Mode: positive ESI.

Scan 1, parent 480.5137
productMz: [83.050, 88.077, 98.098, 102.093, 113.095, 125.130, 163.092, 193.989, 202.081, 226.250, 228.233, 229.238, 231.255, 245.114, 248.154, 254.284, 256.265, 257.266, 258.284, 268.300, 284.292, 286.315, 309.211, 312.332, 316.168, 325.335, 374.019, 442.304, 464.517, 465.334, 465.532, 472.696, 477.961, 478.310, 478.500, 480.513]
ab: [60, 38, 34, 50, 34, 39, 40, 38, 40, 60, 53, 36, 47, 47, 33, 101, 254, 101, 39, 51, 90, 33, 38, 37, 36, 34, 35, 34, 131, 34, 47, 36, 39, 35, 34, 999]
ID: Tentative composition C32H66NO+. This scan alone may not settle the call. Retention 640 s.

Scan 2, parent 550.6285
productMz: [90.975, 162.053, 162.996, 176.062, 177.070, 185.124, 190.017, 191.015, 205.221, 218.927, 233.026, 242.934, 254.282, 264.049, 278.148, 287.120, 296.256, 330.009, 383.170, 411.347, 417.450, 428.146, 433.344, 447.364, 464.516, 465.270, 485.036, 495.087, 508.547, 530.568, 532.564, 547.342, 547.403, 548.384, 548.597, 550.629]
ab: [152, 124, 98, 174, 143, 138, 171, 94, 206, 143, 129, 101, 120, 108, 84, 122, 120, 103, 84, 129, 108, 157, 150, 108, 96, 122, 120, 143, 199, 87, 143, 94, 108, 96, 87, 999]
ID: Tentative composition C38H80N+. Some main peaks are unassigned, so the spectrum may be mixed. Retention 686 s.

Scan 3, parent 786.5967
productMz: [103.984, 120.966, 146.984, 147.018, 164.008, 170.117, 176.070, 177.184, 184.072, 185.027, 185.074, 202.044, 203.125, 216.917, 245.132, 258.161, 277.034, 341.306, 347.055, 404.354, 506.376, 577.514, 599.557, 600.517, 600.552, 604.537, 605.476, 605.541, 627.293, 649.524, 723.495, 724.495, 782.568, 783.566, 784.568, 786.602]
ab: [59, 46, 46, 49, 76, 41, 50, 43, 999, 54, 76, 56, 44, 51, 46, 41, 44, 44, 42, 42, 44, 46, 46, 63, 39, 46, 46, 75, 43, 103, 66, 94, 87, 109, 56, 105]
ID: Tentative composition C44H85NO8P+. Estimated probability 0.74. Retention 669 s.
Fragment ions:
- 786.602: C44H85NO8P+ precursor
- 604.537: C35H75NO4P+ (C9H10O4 lost)
- 599.557: C37H75O5+ (C7H10NO3P lost)
- 577.514: C37H69O4+
- 404.354: C26H46NO2+
- 245.132: C19H17+
- 176.070: C10H10NO2+
- 170.117: C9H16NO2+
- 146.984: C4H4O4P+

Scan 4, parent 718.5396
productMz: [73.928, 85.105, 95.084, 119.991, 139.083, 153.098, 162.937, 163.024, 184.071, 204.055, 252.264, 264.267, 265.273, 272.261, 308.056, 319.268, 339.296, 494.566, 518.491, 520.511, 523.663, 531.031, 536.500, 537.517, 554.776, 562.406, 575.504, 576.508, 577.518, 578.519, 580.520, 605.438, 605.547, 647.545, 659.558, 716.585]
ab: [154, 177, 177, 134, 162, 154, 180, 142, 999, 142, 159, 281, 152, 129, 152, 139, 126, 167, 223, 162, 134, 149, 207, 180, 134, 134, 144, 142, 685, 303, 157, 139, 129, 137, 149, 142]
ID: Tentative composition C39H77NO8P+. Estimated probability 0.81. Retention 653 s.
Fragment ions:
- 577.518: C37H69O4+ (C2H8NO4P lost)
- 576.508: C33H71NO4P+ (C6H6O4 lost)
- 575.504: C37H67O4+ (C2H10NO4P lost)
- 536.500: C34H66NO3+ (C5H11O5P lost)
- 518.491: C34H64NO2+
- 494.566: C34H72N+
- 264.267: C18H34N+
- 119.991: C2H2NO5+

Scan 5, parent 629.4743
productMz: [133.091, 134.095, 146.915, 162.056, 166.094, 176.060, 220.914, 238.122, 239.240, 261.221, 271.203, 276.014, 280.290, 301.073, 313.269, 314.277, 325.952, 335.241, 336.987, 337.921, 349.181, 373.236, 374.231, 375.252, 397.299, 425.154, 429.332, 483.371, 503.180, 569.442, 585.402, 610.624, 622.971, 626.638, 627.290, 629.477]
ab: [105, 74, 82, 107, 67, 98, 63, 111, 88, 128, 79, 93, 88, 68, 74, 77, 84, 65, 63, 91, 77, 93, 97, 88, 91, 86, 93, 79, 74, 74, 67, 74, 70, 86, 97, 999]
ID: Tentative composition C37H66NaO6+. Another ion of the same compound would help confirm this. Retention 670 s.

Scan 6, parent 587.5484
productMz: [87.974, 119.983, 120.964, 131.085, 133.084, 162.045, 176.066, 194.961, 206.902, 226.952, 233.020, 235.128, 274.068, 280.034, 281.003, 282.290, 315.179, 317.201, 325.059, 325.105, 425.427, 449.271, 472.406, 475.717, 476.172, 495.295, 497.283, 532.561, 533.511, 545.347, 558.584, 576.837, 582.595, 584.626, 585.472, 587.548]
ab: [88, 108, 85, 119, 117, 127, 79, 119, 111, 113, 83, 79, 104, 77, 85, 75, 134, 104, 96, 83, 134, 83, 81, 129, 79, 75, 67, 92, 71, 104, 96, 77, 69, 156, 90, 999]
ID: Tentative composition C36H72N2NaO2+. Another ion of the same compound would help confirm this. Retention 684 s.

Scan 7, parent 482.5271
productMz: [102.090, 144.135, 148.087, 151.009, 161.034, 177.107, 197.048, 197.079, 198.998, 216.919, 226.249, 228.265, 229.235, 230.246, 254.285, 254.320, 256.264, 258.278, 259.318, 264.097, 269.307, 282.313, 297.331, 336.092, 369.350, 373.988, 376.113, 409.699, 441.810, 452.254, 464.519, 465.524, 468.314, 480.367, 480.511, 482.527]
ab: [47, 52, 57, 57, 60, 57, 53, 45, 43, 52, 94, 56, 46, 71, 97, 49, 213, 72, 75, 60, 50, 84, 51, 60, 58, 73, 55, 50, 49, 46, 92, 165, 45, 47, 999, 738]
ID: Ion formula C32H68NO+; adduct and structure open. This scan alone may not settle the call. Retention 673 s.

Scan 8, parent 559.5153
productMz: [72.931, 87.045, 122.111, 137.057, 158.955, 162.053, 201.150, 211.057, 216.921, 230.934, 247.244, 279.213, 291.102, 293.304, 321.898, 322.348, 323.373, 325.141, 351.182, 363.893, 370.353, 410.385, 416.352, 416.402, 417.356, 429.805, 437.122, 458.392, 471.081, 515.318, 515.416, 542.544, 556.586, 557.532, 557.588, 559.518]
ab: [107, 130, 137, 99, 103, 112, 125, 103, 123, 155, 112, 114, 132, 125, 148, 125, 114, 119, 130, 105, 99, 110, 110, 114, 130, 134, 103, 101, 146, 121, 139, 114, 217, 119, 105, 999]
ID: Tentative composition C34H68N2NaO2+. Another ion of the same compound would help confirm this. Retention 686 s.

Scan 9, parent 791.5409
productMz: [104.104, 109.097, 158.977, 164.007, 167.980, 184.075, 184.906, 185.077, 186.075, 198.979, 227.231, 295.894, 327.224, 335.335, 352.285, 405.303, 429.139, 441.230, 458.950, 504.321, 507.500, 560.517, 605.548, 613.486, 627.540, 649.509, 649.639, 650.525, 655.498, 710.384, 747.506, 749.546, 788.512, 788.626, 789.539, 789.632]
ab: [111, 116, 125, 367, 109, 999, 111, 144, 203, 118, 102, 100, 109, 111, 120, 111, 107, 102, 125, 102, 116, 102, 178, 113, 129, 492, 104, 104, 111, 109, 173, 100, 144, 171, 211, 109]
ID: Tentative composition C45H77NO8P+. What was isolated is the M+1 isotope of that ion. Retention 675 s.

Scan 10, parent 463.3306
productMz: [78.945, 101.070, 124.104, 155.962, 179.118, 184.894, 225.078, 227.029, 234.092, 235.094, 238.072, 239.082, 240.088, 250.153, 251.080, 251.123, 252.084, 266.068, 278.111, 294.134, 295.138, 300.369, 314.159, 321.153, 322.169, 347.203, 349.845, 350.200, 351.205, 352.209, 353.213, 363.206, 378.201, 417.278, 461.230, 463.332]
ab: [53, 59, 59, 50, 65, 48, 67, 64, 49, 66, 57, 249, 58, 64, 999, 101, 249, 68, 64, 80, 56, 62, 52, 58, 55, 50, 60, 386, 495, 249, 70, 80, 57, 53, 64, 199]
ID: [M+H]+ of C30H42N2O2; a weak lead is 1,4-bis(octylamino)anthracene-9,10-dione, CCCCCCCCNc1ccc(NCCCCCCCC)c2c1C(=O)c1ccccc1C2=O or something close to it. Estimated probability 0.52. Retention 673 s.
Fragment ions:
- 463.332: C30H43N2O2+ precursor
- 417.278: C29H37O2+ (CH6N2 lost)
- 363.206: C23H27N2O2+ (C7H16 lost)
- 351.205: C22H27N2O2+ (C8H16 lost)
- 251.080: C15H11N2O2+
- 239.082: C14H11N2O2+
- 234.092: C16H12NO+
- 179.118: C10H15N2O+
- 101.070: C4H9N2O+
Possible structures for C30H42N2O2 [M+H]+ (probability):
- 1,4-bis(2-ethylhexylamino)anthracene-9,10-dione, CCCCC(CC)CNc1ccc(NCC(CC)CCCC)c2c1C(=O)c1ccccc1C2=O, p=0.30
- 1,4-bis(octylamino)anthracene-9,10-dione, CCCCCCCCNc1ccc(NCCCCCCCC)c2c1C(=O)c1ccccc1C2=O, p=0.15
- none of these, p=0.55

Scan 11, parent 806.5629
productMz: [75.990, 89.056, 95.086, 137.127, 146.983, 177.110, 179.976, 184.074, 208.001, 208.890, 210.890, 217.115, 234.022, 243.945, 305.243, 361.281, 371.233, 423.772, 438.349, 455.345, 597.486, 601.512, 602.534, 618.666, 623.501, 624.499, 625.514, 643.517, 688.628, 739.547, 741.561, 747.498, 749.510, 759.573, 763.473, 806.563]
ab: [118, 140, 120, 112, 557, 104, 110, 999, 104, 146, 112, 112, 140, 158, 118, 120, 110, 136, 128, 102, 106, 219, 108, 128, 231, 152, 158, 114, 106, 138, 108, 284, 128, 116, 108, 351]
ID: Tentatively the lipid PC 38:6 (C46H80NO8P, [M+H]+). This scan alone may not settle the call. Estimated probability 0.67. Retention 652 s.
Fragment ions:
- 806.563: C46H81NO8P+ precursor
- 749.510: C43H74O8P+ (C3H7N lost)
- 747.498: C43H72O8P+ (C3H9N lost)
- 146.983: C4H4O4P+
- 95.086: C7H11+

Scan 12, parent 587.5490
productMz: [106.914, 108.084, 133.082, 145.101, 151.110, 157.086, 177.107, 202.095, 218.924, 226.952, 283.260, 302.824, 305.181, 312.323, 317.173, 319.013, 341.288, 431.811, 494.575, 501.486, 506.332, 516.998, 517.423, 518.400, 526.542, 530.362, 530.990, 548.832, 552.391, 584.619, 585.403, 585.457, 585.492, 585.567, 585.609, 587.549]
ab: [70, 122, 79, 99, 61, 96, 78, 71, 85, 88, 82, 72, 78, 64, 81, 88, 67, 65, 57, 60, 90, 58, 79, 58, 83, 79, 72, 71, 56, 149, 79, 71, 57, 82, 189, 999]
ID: Tentative composition C36H72N2NaO2+. Another ion of the same compound would help confirm this. Retention 654 s.

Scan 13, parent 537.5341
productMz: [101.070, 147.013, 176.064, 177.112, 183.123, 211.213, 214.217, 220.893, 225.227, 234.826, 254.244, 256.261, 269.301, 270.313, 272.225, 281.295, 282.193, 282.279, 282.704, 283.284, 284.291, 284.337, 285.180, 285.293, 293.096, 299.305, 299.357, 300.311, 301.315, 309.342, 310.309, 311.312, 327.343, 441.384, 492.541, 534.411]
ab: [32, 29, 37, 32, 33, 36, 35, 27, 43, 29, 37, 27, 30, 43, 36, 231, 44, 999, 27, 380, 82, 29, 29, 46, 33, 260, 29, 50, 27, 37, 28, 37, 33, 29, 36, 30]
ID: [M+H]+ of C34H68N2O2; a weak lead is N-[2-(hexadecanoylamino)ethyl]hexadecanamide, CCCCCCCCCCCCCCCC(=O)NCCNC(=O)CCCCCCCCCCCCCCC or something close to it. Class: Fatty Acyls. Estimated probability 0.63. Retention 634 s.
Fragment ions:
- 299.305: C18H39N2O+
- 282.279: C18H36NO+
- 281.295: C18H37N2+
- 270.313: C18H40N+
Possible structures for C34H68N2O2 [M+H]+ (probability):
- N-[2-(hexadecanoylamino)ethyl]hexadecanamide, CCCCCCCCCCCCCCCC(=O)NCCNC(=O)CCCCCCCCCCCCCCC, p=0.63
- none of these, p=0.37

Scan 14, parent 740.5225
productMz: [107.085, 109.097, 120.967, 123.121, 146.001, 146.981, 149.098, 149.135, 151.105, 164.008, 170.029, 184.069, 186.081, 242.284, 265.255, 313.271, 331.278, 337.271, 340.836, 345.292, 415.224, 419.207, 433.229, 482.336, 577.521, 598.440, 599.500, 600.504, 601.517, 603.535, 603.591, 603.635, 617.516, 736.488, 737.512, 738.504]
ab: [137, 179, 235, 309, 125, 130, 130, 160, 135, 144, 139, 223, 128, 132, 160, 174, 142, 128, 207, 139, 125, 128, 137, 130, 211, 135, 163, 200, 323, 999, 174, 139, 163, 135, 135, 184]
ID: Tentative composition C41H75NO8P+. This scan alone may not settle the call. Estimated probability 0.82. Retention 629 s.
Fragment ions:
- 617.516: C39H69O5+ (C2H6NO3P lost)
- 603.535: C39H71O4+ (C2H4NO4P lost)
- 601.517: C39H69O4+ (C2H6NO4P lost)
- 599.500: C39H67O4+ (C2H8NO4P lost)
- 598.440: C30H65NO8P+ (C11H10 lost)
- 482.336: C27H49NO4P+
- 415.224: C21H36O6P+
- 337.271: C21H37O3+
- 313.271: C19H37O3+
- 242.284: C16H36N+
- 120.967: C2H2O4P+
- 107.085: C8H11+

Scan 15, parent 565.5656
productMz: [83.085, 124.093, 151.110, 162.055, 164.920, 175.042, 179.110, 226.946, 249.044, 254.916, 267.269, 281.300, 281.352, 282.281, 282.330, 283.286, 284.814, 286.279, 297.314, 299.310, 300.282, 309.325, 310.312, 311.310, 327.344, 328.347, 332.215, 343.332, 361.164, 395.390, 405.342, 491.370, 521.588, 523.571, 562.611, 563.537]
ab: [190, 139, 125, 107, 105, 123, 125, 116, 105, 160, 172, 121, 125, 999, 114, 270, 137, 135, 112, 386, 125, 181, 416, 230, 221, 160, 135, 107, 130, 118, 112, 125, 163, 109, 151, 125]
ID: Ion formula C36H73N2O2+; adduct and structure open. This scan alone may not settle the call. Retention 666 s.

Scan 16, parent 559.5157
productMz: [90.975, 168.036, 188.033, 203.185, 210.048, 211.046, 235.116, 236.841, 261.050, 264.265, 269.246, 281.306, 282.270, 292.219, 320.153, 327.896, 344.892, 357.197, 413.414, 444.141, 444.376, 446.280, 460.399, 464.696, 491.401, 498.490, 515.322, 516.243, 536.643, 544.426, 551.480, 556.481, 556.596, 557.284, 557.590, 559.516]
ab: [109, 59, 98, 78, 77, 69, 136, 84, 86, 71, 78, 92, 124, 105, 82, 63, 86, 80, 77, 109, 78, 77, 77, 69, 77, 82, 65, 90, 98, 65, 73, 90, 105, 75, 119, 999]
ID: Ion formula C34H68N2NaO2+; adduct and structure open. Another ion of the same compound would help confirm this. Retention 663 s.

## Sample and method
Source given for the study: Homo sapiens
Acquired on: maXis
Study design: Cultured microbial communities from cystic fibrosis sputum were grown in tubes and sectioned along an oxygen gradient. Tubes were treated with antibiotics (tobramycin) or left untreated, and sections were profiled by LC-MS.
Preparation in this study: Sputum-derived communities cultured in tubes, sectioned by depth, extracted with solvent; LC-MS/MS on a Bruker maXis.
Material: sputum culture section
Treatment: tobramycin
Study: 3D WinCF Tubes
